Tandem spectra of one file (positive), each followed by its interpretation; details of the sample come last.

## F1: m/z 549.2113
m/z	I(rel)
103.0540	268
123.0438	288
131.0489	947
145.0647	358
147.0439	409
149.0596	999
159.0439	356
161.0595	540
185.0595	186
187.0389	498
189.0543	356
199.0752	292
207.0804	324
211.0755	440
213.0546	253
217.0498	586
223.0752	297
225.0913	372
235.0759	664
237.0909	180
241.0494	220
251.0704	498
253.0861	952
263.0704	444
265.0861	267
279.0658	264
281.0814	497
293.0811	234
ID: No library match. No confident formula. Low-mass fragments fit 123.0438 C7H7O2+, 103.0540 C8H7+. It comes off at 597 s.

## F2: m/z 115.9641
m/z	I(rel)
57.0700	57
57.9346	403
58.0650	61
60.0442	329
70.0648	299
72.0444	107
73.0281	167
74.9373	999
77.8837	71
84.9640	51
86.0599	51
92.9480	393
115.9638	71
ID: Probably not a sample metabolite as such: nickel adduct ion, NiC2H4NO+. Estimated probability 0.86. It comes off at 597 s.

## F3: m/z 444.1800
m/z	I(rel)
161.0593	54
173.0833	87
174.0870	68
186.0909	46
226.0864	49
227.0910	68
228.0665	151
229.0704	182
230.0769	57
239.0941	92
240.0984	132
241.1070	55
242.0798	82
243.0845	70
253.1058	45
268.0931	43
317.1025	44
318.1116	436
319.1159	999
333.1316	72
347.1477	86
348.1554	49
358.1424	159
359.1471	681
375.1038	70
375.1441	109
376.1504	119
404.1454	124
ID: Likely metal adduct ion. Estimated probability 0.51. It comes off at 597 s.

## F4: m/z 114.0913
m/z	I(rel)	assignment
54.0342	21
55.0180	150	C3H3O+ loss of C3H9N
55.0544	375	C4H7+ loss of C2H5NO
56.0496	49	C3H6N+ loss of C3H6O
58.0653	199	C3H8N+ loss of C3H4O
63.9277	63
67.0544	120	C5H7+ loss of CH5NO
68.0496	101	C4H6N+ loss of C2H6O
69.0336	35	C4H5O+ loss of C2H7N
69.0701	524	C5H9+ loss of CH3NO
70.0482	17
70.0653	63	C4H8N+ loss of C2H4O
71.0491	22
71.0854	28
72.0810	93	C4H10N+ loss of C2H2O
72.9373	679
79.0545	800	C6H7+ loss of H2O + NH3
80.9311	18
83.0986	19
86.0602	73	C4H8NO+ loss of C2H4
86.0966	51	C5H12N+ loss of CO
90.9480	290
92.0373	21
95.0495	65
96.0811	315	C6H10N+ loss of H2O
97.0651	77	C6H9O+ loss of NH3
100.0062	55
114.0919	999	C6H12NO+ precursor
ID: C6H12NO+; most likely C6H11NO as [M+H]+. No structure assigned. Estimated probability 0.79. It comes off at 600 s.
Chance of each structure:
Caprolactam, OC1=NCCCCC1 as [M+H]+ (0.12)
Aminocaproic acid, NCCCCCC(=O)O as [M+H-H2O]+ (0.04)
Leucine, CC(C)CC(N)C(=O)O as [M+H-H2O]+ (0.04)
3-iminohexan-2-one, CCCC(=N)C(C)=O as [M+H]+ (0.03)
other (0.77)

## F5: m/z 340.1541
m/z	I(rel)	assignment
138.0551	114	C7H8NO2+
146.0600	196	C9H8NO+
147.0440	188	C9H7O2+
148.0517	347	C9H8O2+•
160.0392	247	C9H6NO2+
160.0755	133	C10H10NO+
161.0469	169	C9H7NO2+•
162.0548	242	C9H8NO2+
163.0389	156	C9H7O3+
178.0498	393	C9H8NO3+
206.0812	295	C11H12NO3+
207.0884	211	C11H13NO3+•
212.0710	201	C13H10NO2+
225.0786	134	C14H11NO2+•
228.0651	152	C13H10NO3+
242.0818	134
252.1017	148	C16H14NO2+ loss of C4H8O2
253.0736	200	C15H11NO3+•
254.0812	330	C15H12NO3+ loss of C5H10O
266.1185	106
268.0976	123
270.0766	210
270.1125	172	C16H16NO3+ loss of C4H6O
271.1207	114	C16H17NO3+•
281.1053	533
294.1133	491
299.1156	999
340.1548	673	C20H22NO4+ precursor
ID: C20H22NO4+; most likely C20H21NO4 as [M+H]+. No structure assigned. Estimated probability 0.78. It comes off at 601 s.

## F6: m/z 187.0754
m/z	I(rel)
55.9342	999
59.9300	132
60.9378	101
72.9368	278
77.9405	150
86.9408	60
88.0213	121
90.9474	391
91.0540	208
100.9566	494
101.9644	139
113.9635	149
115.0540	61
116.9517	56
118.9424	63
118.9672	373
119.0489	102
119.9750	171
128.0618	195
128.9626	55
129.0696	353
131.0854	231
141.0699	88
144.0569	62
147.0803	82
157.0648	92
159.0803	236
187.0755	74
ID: Likely inorganic or metal-containing ion. Estimated probability 0.80. It comes off at 602 s.

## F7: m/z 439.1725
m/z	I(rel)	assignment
123.0439	90	C7H7O2+
147.0440	83	C9H7O2+
149.0596	70	C9H9O2+
165.0544	42	C9H9O3+
169.0259	167	C9H6NaO2+
171.0416	191	C9H8NaO2+
177.0909	25
186.0649	999	C10H11NaO2+•
189.0518	21
215.0678	530	C11H12NaO3+
231.0627	21
439.1721	91	C23H28NaO7+ precursor
ID: C23H28NaO7+; most likely C23H28O7 as [M+Na]+. No structure assigned. Another ion of the same compound would help confirm this. Estimated probability 0.77. It comes off at 603 s.

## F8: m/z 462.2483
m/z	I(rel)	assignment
103.0540	75	C8H7+
107.0491	121	C7H7O+
117.0699	64	C9H9+
123.0439	999	C7H7O2+
131.0489	136	C9H7O+
137.0596	298	C8H9O2+
143.0490	180	C10H7O+
145.0646	108	C10H9O+
147.0439	590	C9H7O2+
148.0513	81
149.0596	567	C9H9O2+
150.0630	77
151.0752	228	C9H11O2+
157.0649	75	C11H9O+
161.0595	716	C10H9O2+
162.0636	374
163.0747	244	C10H11O2+
165.0547	109	C9H9O3+
175.0753	297	C11H11O2+
177.0909	279	C11H13O2+
185.0961	91	C13H13O+
201.0907	768	C13H13O2+
202.0942	465
203.1063	80	C13H15O2+
250.0943	62
270.0884	133	C16H14O4+•
279.1017	63
293.1168	119
ID: C25H36NO7+; most likely C25H32O7 as [M+NH4]+. No structure assigned. Estimated probability 0.76. It comes off at 603 s.

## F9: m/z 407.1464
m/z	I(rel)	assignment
65.0332	43
159.0050	247	C7H4NaO3+
160.0121	36
188.0445	999	C9H9NaO3+•
189.0523	842	C9H10NaO3+
215.0679	47	C11H12NaO3+
219.9803	37
220.9895	131
333.0240	35
351.0325	145
398.1393	32
407.1487	68	C22H24NaO6+ precursor
ID: Tentative composition C22H24NaO6+. Estimated probability 0.58. It comes off at 605 s.
Chance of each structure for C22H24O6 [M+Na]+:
CCOc1cc(C=O)ccc1OCC=CCOc1ccc(C=O)cc1OCC (in silico) (0.06)
CCOc1cccc(C=O)c1OCC=CCOc1c(C=O)cccc1OCC (in silico) (0.05)
other (0.89)

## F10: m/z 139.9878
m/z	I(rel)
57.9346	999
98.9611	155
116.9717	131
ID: Likely inorganic or metal-containing ion. Estimated probability 0.80. It comes off at 610 s.

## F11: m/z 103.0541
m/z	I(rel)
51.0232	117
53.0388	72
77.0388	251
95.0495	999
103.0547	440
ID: The ion is C8H7+. Some main peaks are unassigned, so the spectrum may be mixed. It comes off at 611 s.

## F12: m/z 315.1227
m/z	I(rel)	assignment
68.9969	108	C3HO2+
69.0333	66	C4H5O+
91.0540	129	C7H7+
105.0697	60	C8H9+
115.0542	84	C9H7+
116.0620	88
117.0698	324	C9H9+
119.0490	93	C8H7O+
133.0648	142	C9H9O+
135.0439	60	C8H7O2+
137.0597	139	C8H9O2+
138.0311	73
147.0804	370	C10H11O+
148.0882	999	C10H12O+•
157.0648	59	C11H9O+
161.0599	57	C10H9O2+
161.0960	59	C11H13O+
162.0675	73
163.0390	67	C9H7O3+
175.0755	95	C11H11O2+
181.0650	86	C13H9O+
185.0598	75	C12H9O2+
189.0913	54	C12H13O2+
199.0755	67	C13H11O2+
226.0629	132	C14H10O3+•
227.0706	69	C14H11O3+ loss of C4H8O2
237.0552	73
241.0864	70	C15H13O3+ loss of C3H6O2
ID: C18H19O5+; most likely C18H18O5 as [M+H]+. No structure assigned. Estimated probability 0.85. It comes off at 611 s.

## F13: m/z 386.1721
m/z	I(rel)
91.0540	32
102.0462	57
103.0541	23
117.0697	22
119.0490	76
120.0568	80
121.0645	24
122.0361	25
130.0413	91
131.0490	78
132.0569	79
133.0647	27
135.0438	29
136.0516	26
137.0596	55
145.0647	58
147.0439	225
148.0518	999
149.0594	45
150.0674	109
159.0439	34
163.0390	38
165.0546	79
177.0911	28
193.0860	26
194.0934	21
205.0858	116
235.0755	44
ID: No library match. Ranked ion formulas (unconfirmed): C20H24N3O5+ (100% of fragment height). Low-mass fragments fit 137.0596 C8H9O2+. It comes off at 611 s.

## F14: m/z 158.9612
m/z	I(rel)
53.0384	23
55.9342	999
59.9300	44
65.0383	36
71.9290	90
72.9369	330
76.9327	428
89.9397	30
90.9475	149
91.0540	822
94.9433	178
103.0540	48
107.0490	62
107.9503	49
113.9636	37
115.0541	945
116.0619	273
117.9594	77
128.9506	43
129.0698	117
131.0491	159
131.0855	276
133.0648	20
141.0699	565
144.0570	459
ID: Likely inorganic or metal-containing ion. This scan alone may not settle the call. Estimated probability 0.78. It comes off at 613 s.

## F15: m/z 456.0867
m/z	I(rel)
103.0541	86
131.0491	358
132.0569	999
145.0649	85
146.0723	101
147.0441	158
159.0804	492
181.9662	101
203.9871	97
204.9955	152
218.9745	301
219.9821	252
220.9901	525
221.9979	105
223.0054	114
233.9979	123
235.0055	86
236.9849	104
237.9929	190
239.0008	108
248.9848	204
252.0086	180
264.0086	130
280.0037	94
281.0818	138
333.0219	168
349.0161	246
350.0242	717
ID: Likely metal adduct ion. Estimated probability 0.60. It comes off at 614 s.

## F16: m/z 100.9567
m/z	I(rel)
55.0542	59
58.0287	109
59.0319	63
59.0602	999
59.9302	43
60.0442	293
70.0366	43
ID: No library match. No confident formula. It comes off at 614 s.

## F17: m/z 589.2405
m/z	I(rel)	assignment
171.0418	47	C9H8NaO2+
186.0652	287	C10H11NaO2+•
189.0521	74	C9H10NaO3+
215.0679	437	C11H12NaO3+
319.0949	24
334.1179	39
363.1197	337	C20H20NaO5+
378.1436	999	C21H23NaO5+•
545.2126	43	C30H34NaO8+ loss of C2H4O
589.2391	178	C32H38NaO9+ precursor
ID: C32H38NaO9+; most likely C32H38O9 as [M+Na]+. No structure assigned. This scan alone may not settle the call. Estimated probability 0.73. It comes off at 616 s.

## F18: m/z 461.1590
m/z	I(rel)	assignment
115.0544	63	C9H7+
123.0441	154	C7H7O2+
131.0492	71	C9H7O+
133.0648	47	C9H9O+
137.0598	49	C8H9O2+
143.0492	77	C10H7O+
145.0649	55	C10H9O+
147.0442	50	C9H7O2+
147.0805	58	C10H11O+
149.0598	235	C9H9O2+
157.0649	59	C11H9O+
157.1013	99	C12H13+
161.0598	999	C10H9O2+
162.0676	126	C10H10O2+•
173.0600	74	C11H9O2+
175.0756	89	C11H11O2+
185.0962	163	C13H13O+
187.0755	64	C12H11O2+
201.0553	62
201.0910	916	C13H13O2+
203.1068	51	C13H15O2+
213.0912	46	C14H13O2+
214.0626	47
227.1069	90	C15H15O2+
237.0913	56	C16H13O2+
239.1069	50	C16H15O2+
249.0911	49	C17H13O2+
265.0862	48	C17H13O3+
ID: Tentative composition C27H25O7+. Estimated probability 0.81. It comes off at 616 s.

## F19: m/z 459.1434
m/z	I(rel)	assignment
123.0439	315	C7H7O2+
131.0490	223	C9H7O+
145.0648	430	C10H9O+
147.0440	472	C9H7O2+
147.0804	221	C10H11O+
149.0596	300	C9H9O2+
159.0443	164	C10H7O2+
161.0597	999	C10H9O2+
171.0802	166	C12H11O+
173.0598	167	C11H9O2+
175.0752	145	C11H11O2+
185.0600	135	C12H9O2+
185.0960	172	C13H13O+
197.0598	184	C13H9O2+
199.0753	999	C13H11O2+
201.0548	185	C12H9O3+
201.0908	155	C13H13O2+
211.0391	117	C13H7O3+
211.0755	174	C14H11O2+
213.0553	117
223.0753	145	C15H11O2+
225.0552	202
225.0917	206
227.0706	140	C14H11O3+
229.0497	180	C13H9O4+
237.0913	199	C16H13O2+
253.0859	152	C16H13O3+
265.0866	167
ID: C27H23O7+; most likely C27H22O7 as [M+H]+. No structure assigned. Estimated probability 0.76. It comes off at 617 s.

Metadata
Organism: Piper
Mass spectrometer: Orbitrap ID-X
Preparation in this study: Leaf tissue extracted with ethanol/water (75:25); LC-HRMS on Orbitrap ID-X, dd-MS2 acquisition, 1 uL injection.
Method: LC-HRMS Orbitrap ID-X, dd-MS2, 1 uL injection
Material: leaf
Extract: ethanol/water 75:25
Dataset: Piper Plants LC-HRMS Screening
Tags: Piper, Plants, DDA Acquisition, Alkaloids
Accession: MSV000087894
